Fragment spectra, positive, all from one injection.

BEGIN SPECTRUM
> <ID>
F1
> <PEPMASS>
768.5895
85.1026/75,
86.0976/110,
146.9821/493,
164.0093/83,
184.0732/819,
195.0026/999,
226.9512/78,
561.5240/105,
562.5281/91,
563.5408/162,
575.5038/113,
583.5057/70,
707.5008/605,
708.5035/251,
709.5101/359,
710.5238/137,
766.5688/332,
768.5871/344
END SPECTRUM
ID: Tentative composition C44H83NO7P+. Retention time: 586 s.

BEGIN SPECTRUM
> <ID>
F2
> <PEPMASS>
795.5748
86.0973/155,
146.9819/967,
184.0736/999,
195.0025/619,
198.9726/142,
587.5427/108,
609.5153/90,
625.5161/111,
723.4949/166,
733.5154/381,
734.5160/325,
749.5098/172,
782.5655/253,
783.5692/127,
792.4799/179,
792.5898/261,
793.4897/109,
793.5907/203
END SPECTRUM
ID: Tentative composition C45H81NO8P+. What was isolated is the M+1 isotope of that ion. Estimated probability 0.52. Retention time: 575 s.

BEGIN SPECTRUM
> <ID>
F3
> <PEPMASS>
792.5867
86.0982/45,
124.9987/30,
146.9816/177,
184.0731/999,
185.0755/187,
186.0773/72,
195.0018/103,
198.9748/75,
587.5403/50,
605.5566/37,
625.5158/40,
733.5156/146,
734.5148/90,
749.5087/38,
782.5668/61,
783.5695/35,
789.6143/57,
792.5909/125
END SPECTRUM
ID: Ion C46H83NO7P+, likely [M+H]+ of C46H82NO7P; structure open. This scan alone may not settle the call. Estimated probability 0.75. Retention time: 572 s.
Peak assignments: 184.0731 C5H15NO4P+ | 587.5403 C39H71O3+ | 733.5156 C43H74O7P+ (C3H9N lost) | 734.5148 C42H73NO7P+ (C4H10 lost) | 792.5909 C46H83NO7P+ (precursor)

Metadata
MS platform: impact
This injection: blank or medium control
This injection: method: C18 RP-UHPLC positive maXis Impact
Accession: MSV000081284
